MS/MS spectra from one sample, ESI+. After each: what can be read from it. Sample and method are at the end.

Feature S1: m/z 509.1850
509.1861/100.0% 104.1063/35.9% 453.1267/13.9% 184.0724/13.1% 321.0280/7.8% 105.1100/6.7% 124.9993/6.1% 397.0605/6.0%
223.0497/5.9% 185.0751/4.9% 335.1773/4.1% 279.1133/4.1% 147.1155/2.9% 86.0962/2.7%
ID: Low-mass fragments fit 104.1063 C5H14NO+, 86.0962 C5H12N+. Commonly read as 104.1063 (choline), though other structures fit. Observed at 2.2 min.

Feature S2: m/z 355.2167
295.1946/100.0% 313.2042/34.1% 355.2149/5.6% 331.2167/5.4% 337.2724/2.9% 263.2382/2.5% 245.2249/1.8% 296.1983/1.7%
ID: Mass differences fit C2H2O to 313.2042, C2H4O2 to 295.1946. Observed at 2.2 min.

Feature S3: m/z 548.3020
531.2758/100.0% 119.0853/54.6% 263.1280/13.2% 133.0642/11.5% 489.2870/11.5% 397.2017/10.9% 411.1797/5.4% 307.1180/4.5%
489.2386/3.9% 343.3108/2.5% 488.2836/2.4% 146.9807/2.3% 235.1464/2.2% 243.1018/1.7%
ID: Likely formula C33H38O6 ([M+NH4]+, ion C33H42NO6+). (p = 0.90). Observed at 2.3 min.
Fragment ions: m/z 531.2758 C33H39O6+ (loss of NH3) | m/z 489.2870 C31H39NO4+• | m/z 411.1797 C24H27O6+ | m/z 397.2017 C24H29O5+ | m/z 307.1180 C16H19O6+ | m/z 263.1280 C15H19O4+ | m/z 133.0642 C9H9O+ | m/z 119.0853 C9H11+

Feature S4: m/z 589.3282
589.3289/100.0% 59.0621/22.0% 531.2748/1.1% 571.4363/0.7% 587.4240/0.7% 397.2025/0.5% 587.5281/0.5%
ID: Best ion formula, uncertain: C35H45N2O6+. This ion alone may not settle the call. Observed at 2.3 min.

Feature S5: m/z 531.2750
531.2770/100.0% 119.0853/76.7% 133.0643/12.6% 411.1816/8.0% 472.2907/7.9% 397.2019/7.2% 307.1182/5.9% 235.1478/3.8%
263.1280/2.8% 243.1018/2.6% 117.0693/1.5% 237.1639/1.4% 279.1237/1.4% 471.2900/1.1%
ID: Best ion formula, uncertain: C33H39O6+. This ion alone may not settle the call. (p = 0.84). Observed at 2.3 min.
Fragment ions: m/z 531.2770 precursor | m/z 411.1816 C24H27O6+ | m/z 397.2019 C24H29O5+ | m/z 307.1182 C16H19O6+ | m/z 235.1478 C18H19+ | m/z 133.0643 C9H9O+ | m/z 119.0853 C9H11+

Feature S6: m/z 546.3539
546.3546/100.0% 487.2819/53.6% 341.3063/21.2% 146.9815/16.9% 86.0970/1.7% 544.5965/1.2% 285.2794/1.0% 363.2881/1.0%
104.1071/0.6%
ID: A weak lead: LPC 18:0, C26H54NO7P, [M+Na]+. (p = 0.66). Observed at 2.3 min.
Fragment ions: m/z 546.3546 precursor | m/z 487.2819 C23H45NaO7P+ (loss of C3H9N) | m/z 146.9815 C2H5NaO4P+

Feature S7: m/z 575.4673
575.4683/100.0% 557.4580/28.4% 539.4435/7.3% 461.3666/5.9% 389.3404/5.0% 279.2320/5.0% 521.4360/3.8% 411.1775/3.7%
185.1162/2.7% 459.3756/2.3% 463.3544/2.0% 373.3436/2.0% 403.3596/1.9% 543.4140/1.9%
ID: Best ion formula, uncertain: C36H63O5+. (p = 0.54). Observed at 2.3 min.
Fragment ions: m/z 575.4683 precursor | m/z 557.4580 C36H61O4+ (loss of H2O) | m/z 539.4435 C36H59O3+ (loss of 2 H2O) | m/z 521.4360 C36H57O2+ (loss of 3 H2O) | m/z 389.3404 C26H45O2+ | m/z 373.3436 C26H45O+ | m/z 279.2320 C18H31O2+ | m/z 185.1162 C10H17O3+

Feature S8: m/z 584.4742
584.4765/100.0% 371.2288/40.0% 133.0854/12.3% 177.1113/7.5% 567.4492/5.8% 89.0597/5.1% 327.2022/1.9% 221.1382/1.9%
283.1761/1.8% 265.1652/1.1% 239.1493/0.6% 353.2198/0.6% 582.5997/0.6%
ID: [M+NH4]+ of C30H62O9; a weak lead is CCCCCCCCCCCCCCOCCOCCOCCOCCOCCOCCOCCOCCO or something close to it. Class: Organooxygen compounds. (p = 0.51). Observed at 2.3 min.
Fragment ions: m/z 584.4765 precursor | m/z 567.4492 C30H63O9+ (loss of NH3) | m/z 371.2288 C16H35O9+ | m/z 327.2022 C14H31O8+ | m/z 283.1761 C12H27O7+ | m/z 221.1382 C10H21O5+ | m/z 177.1113 C8H17O4+ | m/z 133.0854 C6H13O3+ | m/z 89.0597 C4H9O2+
Candidates for C30H62O9 [M+NH4]+, with the chance of each: 39% CCCCCCCCCCCCCCOCCOCCOCCOCCOCCOCCOCCOCCO | 5% CCCCCCCCCCCCC(C)OCCOCCOCCOCCOCCOCCOCCOCCO (in silico) | 56% other

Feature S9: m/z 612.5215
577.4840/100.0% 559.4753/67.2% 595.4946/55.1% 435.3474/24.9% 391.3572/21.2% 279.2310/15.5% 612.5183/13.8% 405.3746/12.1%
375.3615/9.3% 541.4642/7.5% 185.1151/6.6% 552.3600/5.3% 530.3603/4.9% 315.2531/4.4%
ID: Likely formula C36H66O6 ([M+NH4]+, ion C36H70NO6+). (p = 0.86). Observed at 2.3 min.
Fragment ions: m/z 612.5183 precursor | m/z 595.4946 C36H67O6+ (loss of NH3) | m/z 577.4840 C36H65O5+ (loss of H2O + NH3) | m/z 541.4642 C36H61O3+ (loss of H9NO3) | m/z 405.3746 C27H49O2+ | m/z 391.3572 C26H47O2+ | m/z 375.3615 C26H47O+ | m/z 315.2531 C18H35O4+ | m/z 279.2310 C18H31O2+

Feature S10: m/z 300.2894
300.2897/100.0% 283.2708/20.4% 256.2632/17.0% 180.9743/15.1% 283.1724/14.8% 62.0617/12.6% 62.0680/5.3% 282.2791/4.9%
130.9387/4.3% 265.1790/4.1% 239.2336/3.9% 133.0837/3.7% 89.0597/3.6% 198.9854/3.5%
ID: Best ion formula, uncertain: C18H38NO2+. Observed at 2.3 min.

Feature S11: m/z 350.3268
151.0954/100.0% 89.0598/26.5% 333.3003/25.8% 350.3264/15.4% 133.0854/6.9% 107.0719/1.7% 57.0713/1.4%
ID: [M+NH4]+ of C19H40O4; a weak lead is 2-[2-(2-tridecoxyethoxy)ethoxy]ethanol, CCCCCCCCCCCCCOCCOCCOCCO or something close to it. Class: Organooxygen compounds. (p = 0.51). Observed at 2.3 min.
Fragment ions: m/z 350.3264 precursor | m/z 333.3003 C19H41O4+ (loss of NH3) | m/z 151.0954 C6H15O4+
Candidates for C19H40O4 [M+NH4]+, with the chance of each: 51% 2-[2-(2-tridecoxyethoxy)ethoxy]ethanol, CCCCCCCCCCCCCOCCOCCOCCO | 49% other

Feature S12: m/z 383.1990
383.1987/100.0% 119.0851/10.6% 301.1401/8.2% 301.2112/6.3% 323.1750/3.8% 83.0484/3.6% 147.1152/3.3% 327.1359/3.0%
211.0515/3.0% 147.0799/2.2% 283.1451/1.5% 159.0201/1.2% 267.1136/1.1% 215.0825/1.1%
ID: Mass differences fit C4H8 to 327.1359, C2H4O2 to 323.1750. Low-mass fragments fit 119.0851 C9H11+. Observed at 2.3 min.

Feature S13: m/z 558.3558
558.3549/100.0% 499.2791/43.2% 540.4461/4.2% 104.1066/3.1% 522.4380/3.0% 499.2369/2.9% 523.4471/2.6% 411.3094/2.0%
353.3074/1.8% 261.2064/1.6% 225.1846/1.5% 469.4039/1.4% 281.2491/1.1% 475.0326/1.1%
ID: Likely the lipid LPC 19:1 (C27H54NO7P, [M+Na]+). (p = 0.80). Observed at 2.3 min.
Fragment ions: m/z 558.3549 precursor | m/z 499.2791 C24H45NaO7P+ (loss of C3H9N) | m/z 104.1066 C5H14NO+

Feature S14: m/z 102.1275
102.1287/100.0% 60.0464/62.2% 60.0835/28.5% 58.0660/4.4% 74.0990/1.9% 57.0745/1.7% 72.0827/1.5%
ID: Best ion formula, uncertain: C6H16N+. Observed at 2.4 min.

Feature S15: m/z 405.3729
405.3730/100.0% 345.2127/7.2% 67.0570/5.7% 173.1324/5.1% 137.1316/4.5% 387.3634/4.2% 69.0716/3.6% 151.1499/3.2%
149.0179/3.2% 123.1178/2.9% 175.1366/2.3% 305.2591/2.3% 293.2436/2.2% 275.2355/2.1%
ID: Best ion formula, uncertain: C27H49O2+. Observed at 2.4 min.

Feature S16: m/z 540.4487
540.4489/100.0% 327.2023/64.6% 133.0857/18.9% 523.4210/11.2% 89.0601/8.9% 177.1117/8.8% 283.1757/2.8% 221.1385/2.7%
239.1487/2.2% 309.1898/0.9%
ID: Likely formula C28H58O8 ([M+NH4]+, ion C28H62NO8+). (p = 0.87). Observed at 2.4 min.
Fragment ions: m/z 540.4489 precursor | m/z 523.4210 C28H59O8+ (loss of NH3) | m/z 327.2023 C14H31O8+ | m/z 283.1757 C12H27O7+
Candidates for C28H58O8 [M+NH4]+, with the chance of each: 26% CCCCCCCCCCCCCCOCCOCCOCCOCCOCCOCCOCCO | 6% CCCCCCCCCCCCC(C)OCCOCCOCCOCCOCCOCCOCCO (in silico) | 68% other

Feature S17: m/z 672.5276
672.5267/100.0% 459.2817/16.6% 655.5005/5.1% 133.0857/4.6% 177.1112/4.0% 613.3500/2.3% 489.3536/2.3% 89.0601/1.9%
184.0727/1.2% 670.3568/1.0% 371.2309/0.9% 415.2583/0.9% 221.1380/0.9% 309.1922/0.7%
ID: Likely formula C34H70O11 ([M+NH4]+, ion C34H74NO11+). Class: Organooxygen compounds. (p = 0.83). Observed at 2.4 min.
Fragment ions: m/z 672.5267 precursor | m/z 655.5005 C34H71O11+ (loss of NH3) | m/z 459.2817 C20H43O11+ | m/z 221.1380 C10H21O5+ | m/z 177.1112 C8H17O4+ | m/z 133.0857 C6H13O3+ | m/z 89.0601 C4H9O2+
Candidates for C34H70O11 [M+NH4]+, with the chance of each: 35% CCCCCCCCCCCCCCOCCOCCOCCOCCOCCOCCOCCOCCOCCOCCO | 5% CCCCCCCCCCCCC(C)OCCOCCOCCOCCOCCOCCOCCOCCOCCOCCO (in silico) | 60% other

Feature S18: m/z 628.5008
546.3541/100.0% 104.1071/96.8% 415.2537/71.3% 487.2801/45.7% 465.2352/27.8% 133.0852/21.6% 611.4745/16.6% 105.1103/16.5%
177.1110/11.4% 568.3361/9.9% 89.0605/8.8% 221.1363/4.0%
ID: Best ion formula, uncertain: C32H70NO10+. (p = 0.75). Observed at 2.4 min.
Fragment ions: m/z 611.4745 C32H67O10+ (loss of NH3) | m/z 415.2537 C18H39O10+ | m/z 177.1110 C8H17O4+ | m/z 133.0852 C6H13O3+ | m/z 89.0605 C4H9O2+

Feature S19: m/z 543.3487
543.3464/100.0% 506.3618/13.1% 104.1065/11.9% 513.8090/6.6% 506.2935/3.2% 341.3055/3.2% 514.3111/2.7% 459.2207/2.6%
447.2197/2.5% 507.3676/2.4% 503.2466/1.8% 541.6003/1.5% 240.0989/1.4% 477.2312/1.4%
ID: Low-mass fragments fit 104.1065 C5H14NO+. Commonly read as 104.1065 (choline), though other structures fit. Observed at 2.5 min.

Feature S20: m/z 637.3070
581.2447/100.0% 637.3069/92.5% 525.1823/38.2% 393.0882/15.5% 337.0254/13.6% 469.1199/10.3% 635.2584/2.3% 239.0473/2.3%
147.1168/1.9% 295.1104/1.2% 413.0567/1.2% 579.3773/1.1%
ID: Best ion formula, uncertain: C33H51O8P2+. This ion alone may not settle the call. (p = 0.76). Observed at 2.6 min.
Fragment ions: m/z 637.3069 precursor | m/z 581.2447 C29H43O8P2+ (loss of C4H8) | m/z 525.1823 C25H35O8P2+ | m/z 469.1199 C21H27O8P2+ | m/z 393.0882 C15H23O8P2+

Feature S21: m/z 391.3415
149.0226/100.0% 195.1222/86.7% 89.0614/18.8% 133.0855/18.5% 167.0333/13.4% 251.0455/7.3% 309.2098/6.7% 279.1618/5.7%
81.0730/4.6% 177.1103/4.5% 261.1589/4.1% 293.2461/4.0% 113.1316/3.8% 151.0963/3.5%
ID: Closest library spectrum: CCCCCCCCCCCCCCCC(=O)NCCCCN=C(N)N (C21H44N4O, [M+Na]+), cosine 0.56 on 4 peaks; too weak to name it. Observed at 2.7 min.

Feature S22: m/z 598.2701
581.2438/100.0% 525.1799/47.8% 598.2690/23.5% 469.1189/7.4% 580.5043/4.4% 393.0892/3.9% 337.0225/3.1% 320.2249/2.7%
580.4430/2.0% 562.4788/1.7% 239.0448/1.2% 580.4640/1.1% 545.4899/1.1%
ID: Formula candidates: C38H36N3O4+, score 0.13. Observed at 2.7 min.

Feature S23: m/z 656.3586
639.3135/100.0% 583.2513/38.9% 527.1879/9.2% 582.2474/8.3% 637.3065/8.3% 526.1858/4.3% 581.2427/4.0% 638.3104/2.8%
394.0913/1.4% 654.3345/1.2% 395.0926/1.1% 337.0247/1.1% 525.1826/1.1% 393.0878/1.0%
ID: Formula candidates: C33H55NO10P+, score 0.14. Observed at 2.7 min.

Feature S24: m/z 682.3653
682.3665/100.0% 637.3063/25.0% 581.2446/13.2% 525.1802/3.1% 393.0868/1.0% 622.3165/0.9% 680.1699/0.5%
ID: Mass differences fit C2H7N to 637.3063. Formula candidates: C31H56NO15+, score 0.23. Observed at 2.7 min.

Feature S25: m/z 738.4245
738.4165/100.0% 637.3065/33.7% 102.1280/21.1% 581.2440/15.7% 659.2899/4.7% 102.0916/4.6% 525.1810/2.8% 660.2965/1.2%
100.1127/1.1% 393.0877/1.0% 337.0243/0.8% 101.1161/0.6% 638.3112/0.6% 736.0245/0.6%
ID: Low-mass fragments fit 102.1280 C6H16N+, 102.0916 C5H12NO+. Formula candidates: C35H64NO15+, score 0.12. Observed at 2.7 min.

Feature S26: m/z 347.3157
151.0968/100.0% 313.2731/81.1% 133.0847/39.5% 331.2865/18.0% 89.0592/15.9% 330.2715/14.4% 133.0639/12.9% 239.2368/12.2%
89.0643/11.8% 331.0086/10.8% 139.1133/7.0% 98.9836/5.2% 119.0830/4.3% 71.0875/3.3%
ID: Likely formula C20H42O4 ([M+H]+, ion C20H43O4+). (p = 0.83). Observed at 2.7 min.
Fragment ions: m/z 313.2731 C19H37O3+ (loss of CH6O) | m/z 151.0968 C6H15O4+
Candidates for C20H42O4 [M+H]+, with the chance of each: 39% 2-[2-(2-tetradecoxyethoxy)ethoxy]ethanol, CCCCCCCCCCCCCCOCCOCCOCCO | 4% 1-[2-[2-(2-heptoxyethoxy)ethoxy]ethoxy]heptane, CCCCCCCOCCOCCOCCOCCCCCCC | 4% 1-[2-[2-(2-hexoxyethoxy)ethoxy]ethoxy]octane, CCCCCCCCOCCOCCOCCOCCCCCC | 4% 1-[2-[2-(2-butoxyethoxy)ethoxy]ethoxy]decane, CCCCCCCCCCOCCOCCOCCOCCCC | 3% 2-[2-(2-tetradecan-2-yloxyethoxy)ethoxy]ethanol, CCCCCCCCCCCCC(C)OCCOCCOCCO | 46% other

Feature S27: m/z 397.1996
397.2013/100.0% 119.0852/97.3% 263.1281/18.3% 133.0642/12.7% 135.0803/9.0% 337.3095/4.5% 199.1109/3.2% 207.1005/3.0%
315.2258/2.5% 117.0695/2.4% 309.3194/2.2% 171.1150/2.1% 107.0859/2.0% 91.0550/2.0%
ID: Ion formula C24H29O5+; adduct and structure open. (p = 0.94). Observed at 2.7 min.
Fragment ions: m/z 397.2013 precursor | m/z 263.1281 C15H19O4+ | m/z 135.0803 C9H11O+ | m/z 133.0642 C9H9O+ | m/z 119.0852 C9H11+
Candidates for C24H30O6 [M+H-H2O]+, with the chance of each: 21% Dimethyldibenzylidene sorbitol, Cc1ccc(C2OC3COC(c4ccc(C)c(C)c4)OC3C(C(O)CO)O2)cc1C | 4% Cc1ccc(C)c(C2OC3COC(c4cc(C)ccc4C)OC3C(C(O)CO)O2)c1 | 75% other

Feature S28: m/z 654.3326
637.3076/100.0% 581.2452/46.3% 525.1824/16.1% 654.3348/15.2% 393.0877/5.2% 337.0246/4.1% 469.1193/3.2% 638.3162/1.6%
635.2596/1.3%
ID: [M+NH4]+ of C33H50O8P2; best candidate, uncertain: CC(C)(C)c1ccc(OP2(=O)OCC3(CO2)COP(=O)(Oc2ccc(C(C)(C)C)cc2C(C)(C)C)OC3)c(C(C)(C)C)c1. (p = 0.63). Observed at 2.8 min.
Fragment ions: m/z 654.3348 precursor | m/z 637.3076 C33H51O8P2+ (loss of NH3) | m/z 581.2452 C29H43O8P2+ (loss of C4H11N) | m/z 525.1824 C25H35O8P2+
Candidates for C33H50O8P2 [M+NH4]+, with the chance of each: 63% CC(C)(C)c1ccc(OP2(=O)OCC3(CO2)COP(=O)(Oc2ccc(C(C)(C)C)cc2C(C)(C)C)OC3)c(C(C)(C)C)c1 | 37% other

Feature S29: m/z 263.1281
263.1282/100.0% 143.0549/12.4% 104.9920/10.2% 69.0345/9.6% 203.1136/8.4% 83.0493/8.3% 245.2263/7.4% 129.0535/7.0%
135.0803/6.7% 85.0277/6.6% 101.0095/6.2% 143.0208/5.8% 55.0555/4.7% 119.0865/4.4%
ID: Best ion formula, uncertain: C15H19O4+. This scan alone may not settle the call. Observed at 2.8 min.

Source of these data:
Study design: Pregnant sheep were exposed to three doses of bisphenol A (BPA) during gestation, and plasma lipid profiles were compared with untreated controls. The aim is to test whether gestational BPA exposure alters circulating free fatty acids and causes dyslipidemia.
Run type: pooled QC
Title: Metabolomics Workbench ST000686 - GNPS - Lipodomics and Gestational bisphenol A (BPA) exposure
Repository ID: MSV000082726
